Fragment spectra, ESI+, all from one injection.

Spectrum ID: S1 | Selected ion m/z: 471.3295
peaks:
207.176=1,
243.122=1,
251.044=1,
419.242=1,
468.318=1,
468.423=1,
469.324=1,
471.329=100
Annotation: Tentative composition C24H48NaO7+. Another ion of the same compound would help confirm this. Observed at 6.8 min.

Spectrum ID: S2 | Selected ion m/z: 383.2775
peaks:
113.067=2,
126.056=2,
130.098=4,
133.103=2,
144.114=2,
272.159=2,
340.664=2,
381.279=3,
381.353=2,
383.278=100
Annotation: By mass alone: 130.098 C5H12N3O+. Observed at 6.8 min.

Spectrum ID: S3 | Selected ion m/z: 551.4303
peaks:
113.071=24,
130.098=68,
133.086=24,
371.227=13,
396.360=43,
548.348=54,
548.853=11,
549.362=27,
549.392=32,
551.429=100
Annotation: By mass alone: 133.086 C6H13O3+, 113.071 C5H9N2O+. Commonly read as 133.086 (polyethylene glycol unit), though other structures fit. Observed at 6.8 min.

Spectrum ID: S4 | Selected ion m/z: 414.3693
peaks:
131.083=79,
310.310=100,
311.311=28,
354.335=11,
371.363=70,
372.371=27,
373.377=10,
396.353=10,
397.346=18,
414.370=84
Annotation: Ion formula C23H48N3O3+; adduct and structure open. A better scan would help confirm this. Confidence 0.94. Observed at 6.8 min.
Peaks:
- 310.310 = C20H40NO+
- 354.335 = C22H44NO2+ (CH4N2O lost)
- 371.363 = C22H47N2O2+ (HNCO lost)
- 414.370 = C23H48N3O3+ precursor
Chance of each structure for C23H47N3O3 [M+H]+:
- N-[2-[carbamoyl(2-hydroxyethyl)amino]ethyl]octadecanamide, CCCCCCCCCCCCCCCCCC(=O)NCCN(CCO)C(N)=O (0.11)
- none of these (0.89)

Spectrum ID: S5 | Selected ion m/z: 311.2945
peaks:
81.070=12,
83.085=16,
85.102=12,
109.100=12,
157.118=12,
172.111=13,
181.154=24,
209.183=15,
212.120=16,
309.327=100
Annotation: Tentative composition C20H39O2+. Observed at 6.9 min.

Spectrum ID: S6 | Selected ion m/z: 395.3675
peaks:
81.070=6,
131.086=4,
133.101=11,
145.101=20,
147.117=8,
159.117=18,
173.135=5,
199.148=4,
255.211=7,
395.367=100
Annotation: Tentative composition C29H47+. Confidence 0.88. Observed at 6.9 min.
Peaks:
- 81.070 = C6H9+
- 131.086 = C10H11+
- 133.101 = C10H13+
- 145.101 = C11H13+
- 147.117 = C11H15+
- 159.117 = C12H15+
- 199.148 = C15H19+
- 255.211 = C19H27+
- 395.367 = C29H47+ precursor
Chance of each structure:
- Ikshusterol, CCC(CCC(C)C1CCC2C3C(O)C=C4CC(O)CCC4(C)C3CCC12C)C(C)C as [M+H-2H2O]+ (0.19)
- Stigmast-4-ene-3,6-diol, CCC(CCC(C)C1CCC2C3CC(O)C4=CC(O)CCC4(C)C3CCC12C)C(C)C as [M+H-2H2O]+ (0.04)
- CCC(CCC(C)C1CCC2C3C=CC4=CC=CCC4(C)C3CCC12C)C(C)C as [M+H]+ (0.04)
- none of these (0.73)

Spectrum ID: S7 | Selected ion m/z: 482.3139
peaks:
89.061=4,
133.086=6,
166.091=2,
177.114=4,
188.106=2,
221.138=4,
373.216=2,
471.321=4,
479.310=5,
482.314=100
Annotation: Not annotated. Observed at 6.9 min.

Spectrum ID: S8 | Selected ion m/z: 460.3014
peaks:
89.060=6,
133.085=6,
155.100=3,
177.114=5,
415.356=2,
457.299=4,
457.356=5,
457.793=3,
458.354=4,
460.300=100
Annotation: By mass alone: 89.060 C4H9O2+. Commonly read as 89.060 (polyethylene glycol unit), though other structures fit. Observed at 6.9 min.

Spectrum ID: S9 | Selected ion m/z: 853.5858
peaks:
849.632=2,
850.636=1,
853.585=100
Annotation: Tentative composition C42H86NaO15+. Another ion of the same compound would help confirm this. Observed at 7.0 min.

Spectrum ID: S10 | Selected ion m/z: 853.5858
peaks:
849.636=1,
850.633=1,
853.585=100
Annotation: Tentative composition C42H86NaO15+. Another ion of the same compound would help confirm this. Observed at 7.0 min.

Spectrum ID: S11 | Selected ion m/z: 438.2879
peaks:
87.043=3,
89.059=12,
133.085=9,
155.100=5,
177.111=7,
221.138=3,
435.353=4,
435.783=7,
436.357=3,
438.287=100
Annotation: By mass alone: 89.059 C4H9O2+, 87.043 C4H7O2+. Commonly read as 89.059 (polyethylene glycol unit), though other structures fit. Observed at 7.0 min.

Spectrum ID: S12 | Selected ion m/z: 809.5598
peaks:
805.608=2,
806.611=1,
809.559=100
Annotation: Tentative composition C40H82NaO14+. Another ion of the same compound would help confirm this. Observed at 7.0 min.

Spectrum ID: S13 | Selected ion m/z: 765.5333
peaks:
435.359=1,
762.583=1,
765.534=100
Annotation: Tentative composition C38H78NaO13+. Another ion of the same compound would help confirm this. Observed at 7.0 min.

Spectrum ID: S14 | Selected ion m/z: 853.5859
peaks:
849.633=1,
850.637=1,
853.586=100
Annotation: Tentative composition C42H86NaO15+. Another ion of the same compound would help confirm this. Observed at 7.0 min.

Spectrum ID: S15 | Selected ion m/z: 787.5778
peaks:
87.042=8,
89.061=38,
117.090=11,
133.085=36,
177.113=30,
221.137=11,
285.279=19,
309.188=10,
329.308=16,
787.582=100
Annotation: Ion C40H83O14+, likely [M+H]+ of C40H82O14; structure open. Likely class: Organooxygen compounds. Confidence 0.79. Observed at 7.0 min.
Peaks:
- 89.061 = C4H9O2+
- 133.085 = C6H13O3+
- 177.113 = C8H17O4+
- 285.279 = C18H37O2+
- 787.582 = C40H83O14+ precursor
Chance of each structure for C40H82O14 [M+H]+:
- CCCCCCCCCCCCCCOCCOCCOCCOCCOCCOCCOCCOCCOCCOCCOCCOCCOCCO (0.35)
- none of these (0.65)

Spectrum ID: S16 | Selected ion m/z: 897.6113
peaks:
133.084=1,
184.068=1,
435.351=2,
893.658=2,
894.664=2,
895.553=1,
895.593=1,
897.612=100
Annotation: Tentative composition C44H90NaO16+. Another ion of the same compound would help confirm this. Observed at 7.0 min.

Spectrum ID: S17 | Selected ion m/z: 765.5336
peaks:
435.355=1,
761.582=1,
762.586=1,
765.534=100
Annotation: Tentative composition C38H78NaO13+. Another ion of the same compound would help confirm this. Observed at 7.0 min.

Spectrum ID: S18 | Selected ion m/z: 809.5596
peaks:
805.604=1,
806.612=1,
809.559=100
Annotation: Tentative composition C40H82NaO14+. Another ion of the same compound would help confirm this. Observed at 7.0 min.

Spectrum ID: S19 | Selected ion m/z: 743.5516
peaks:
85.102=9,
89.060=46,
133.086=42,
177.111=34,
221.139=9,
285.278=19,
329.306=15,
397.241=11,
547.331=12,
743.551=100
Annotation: Ion C38H79O13+, likely [M+H]+ of C38H78O13; structure open. Confidence 0.80. Observed at 7.0 min.
Peaks:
- 85.102 = C6H13+
- 89.060 = C4H9O2+
- 133.086 = C6H13O3+
- 177.111 = C8H17O4+
- 221.139 = C10H21O5+
- 285.278 = C18H37O2+
- 329.306 = C20H41O3+
- 547.331 = C24H51O13+
- 743.551 = C38H79O13+ precursor
Chance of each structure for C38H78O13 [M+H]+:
- CCCCCCCCCCCCCCOCCOCCOCCOCCOCCOCCOCCOCCOCCOCCOCCOCCO (0.46)
- none of these (0.54)

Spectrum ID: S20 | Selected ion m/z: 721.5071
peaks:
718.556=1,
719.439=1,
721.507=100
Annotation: Ion formula C36H74NaO12+; adduct and structure open. Another ion of the same compound would help confirm this. Observed at 7.0 min.

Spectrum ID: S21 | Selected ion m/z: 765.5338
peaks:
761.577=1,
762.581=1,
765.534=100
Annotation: Tentative composition C38H78NaO13+. Another ion of the same compound would help confirm this. Observed at 7.0 min.

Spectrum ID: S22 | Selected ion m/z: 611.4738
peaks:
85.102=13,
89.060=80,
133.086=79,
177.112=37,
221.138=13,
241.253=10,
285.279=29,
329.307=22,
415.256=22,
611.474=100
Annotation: Likely CCCCCCCCCCCCCCOCCOCCOCCOCCOCCOCCOCCOCCOCCO or a close isomer (C32H66O10, [M+H]+). Likely class: Organooxygen compounds. Confidence 0.72. Observed at 7.1 min.
Peaks:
- 85.102 = C6H13+
- 89.060 = C4H9O2+
- 133.086 = C6H13O3+
- 177.112 = C8H17O4+
- 221.138 = C10H21O5+
- 241.253 = C16H33O+
- 285.279 = C18H37O2+
- 611.474 = C32H67O10+ precursor
Chance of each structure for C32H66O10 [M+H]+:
- CCCCCCCCCCCCCCOCCOCCOCCOCCOCCOCCOCCOCCOCCO (0.72)
- none of these (0.28)

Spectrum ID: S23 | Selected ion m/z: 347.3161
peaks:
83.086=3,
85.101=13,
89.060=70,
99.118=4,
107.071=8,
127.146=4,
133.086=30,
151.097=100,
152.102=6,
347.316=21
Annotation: Likely 2-[2-(2-tetradecoxyethoxy)ethoxy]ethanol, CCCCCCCCCCCCCCOCCOCCOCCO or a close isomer (C20H42O4, [M+H]+). Confidence 0.73. Observed at 7.2 min.
Peaks:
- 85.101 = C6H13+
- 107.071 = C4H11O3+
- 151.097 = C6H15O4+
- 347.316 = C20H43O4+ precursor
Chance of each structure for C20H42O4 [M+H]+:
- 2-[2-(2-tetradecoxyethoxy)ethoxy]ethanol, CCCCCCCCCCCCCCOCCOCCOCCO (0.73)
- none of these (0.27)

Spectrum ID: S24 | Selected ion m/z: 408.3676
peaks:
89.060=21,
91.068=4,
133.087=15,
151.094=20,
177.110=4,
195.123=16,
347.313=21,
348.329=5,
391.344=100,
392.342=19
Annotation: Ion formula C22H50NO5+; adduct and structure open. A better scan would help confirm this. Observed at 7.2 min.

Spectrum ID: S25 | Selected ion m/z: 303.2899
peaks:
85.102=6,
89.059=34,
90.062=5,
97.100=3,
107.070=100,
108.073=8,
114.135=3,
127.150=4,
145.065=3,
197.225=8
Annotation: Tentative composition C18H39O3+. A better scan would help confirm this. Confidence 0.77. Observed at 7.2 min.
Peaks:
- 107.070 = C4H11O3+
Chance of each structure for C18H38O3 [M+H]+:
- 2-(2-tetradecoxyethoxy)ethanol, CCCCCCCCCCCCCCOCCOCCO (0.10)
- 2-methoxy-3-tetradecoxypropan-1-ol, CCCCCCCCCCCCCCOCC(CO)OC (0.06)
- 2-(2-tetradecan-4-yloxyethoxy)ethanol, CCCCCCCCCCC(CCC)OCCOCCO (0.05)
- 2-(2-tetradecan-7-yloxyethoxy)ethanol, CCCCCCCC(CCCCCC)OCCOCCO (0.03)
- 2-[2-(8-ethyldodecan-6-yloxy)ethoxy]ethanol, CCCCCC(CC(CC)CCCC)OCCOCCO (0.03)
- none of these (0.73)

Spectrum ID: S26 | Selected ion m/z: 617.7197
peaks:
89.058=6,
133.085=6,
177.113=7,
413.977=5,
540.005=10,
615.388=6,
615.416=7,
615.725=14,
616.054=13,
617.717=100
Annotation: Reads as inorganic or metal-containing ion. A better scan would help confirm this. Confidence 0.78. Observed at 7.2 min.

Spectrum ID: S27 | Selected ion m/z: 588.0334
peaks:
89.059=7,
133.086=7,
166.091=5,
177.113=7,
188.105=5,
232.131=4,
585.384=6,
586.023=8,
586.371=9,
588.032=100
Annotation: By mass alone: 133.086 C6H13O3+, 89.059 C4H9O2+. Commonly read as 133.086 (polyethylene glycol unit), 89.059 (polyethylene glycol unit), though other structures fit. Observed at 7.3 min.

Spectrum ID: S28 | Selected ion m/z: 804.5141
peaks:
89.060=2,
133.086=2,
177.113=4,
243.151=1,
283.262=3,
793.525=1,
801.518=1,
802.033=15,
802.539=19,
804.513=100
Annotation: By mass alone: 133.086 C6H13O3+, 89.060 C4H9O2+. Observed at 7.3 min.

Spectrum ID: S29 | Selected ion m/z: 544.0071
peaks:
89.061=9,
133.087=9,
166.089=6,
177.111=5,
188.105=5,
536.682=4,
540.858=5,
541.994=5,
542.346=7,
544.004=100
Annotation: Not annotated. Observed at 7.3 min.

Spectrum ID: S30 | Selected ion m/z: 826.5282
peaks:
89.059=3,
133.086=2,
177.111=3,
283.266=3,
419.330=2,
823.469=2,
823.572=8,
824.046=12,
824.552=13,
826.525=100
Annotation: By mass alone: 89.059 C4H9O2+. Commonly read as 89.059 (polyethylene glycol unit), though other structures fit. Observed at 7.3 min.
